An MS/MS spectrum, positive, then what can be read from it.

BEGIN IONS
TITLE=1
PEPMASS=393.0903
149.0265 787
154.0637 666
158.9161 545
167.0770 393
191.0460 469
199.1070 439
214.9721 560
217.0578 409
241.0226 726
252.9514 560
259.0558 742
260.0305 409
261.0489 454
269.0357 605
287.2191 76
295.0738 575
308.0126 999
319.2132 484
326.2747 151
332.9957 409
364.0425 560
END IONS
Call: Losses from the precursor: C5H8O4 to 261.0489, C6H8O6 to 217.0578. No formula scored well. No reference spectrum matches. RT = 194 s

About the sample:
MS platform: maXis
Study design: Spectral library of NIH Natural Product Library compounds, each acquired as a single pure compound at 10 µM in methanol by LC-MS/MS. There is no biological comparison; the runs serve as reference spectra.
Preparation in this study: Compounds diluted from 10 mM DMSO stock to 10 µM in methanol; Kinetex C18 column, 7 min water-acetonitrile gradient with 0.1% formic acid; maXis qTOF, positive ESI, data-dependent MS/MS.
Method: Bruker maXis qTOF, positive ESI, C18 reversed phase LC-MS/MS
Material: natural product library compound MLS001158986
Run type: standard
Dataset: NIH Natural Products Library
MassIVE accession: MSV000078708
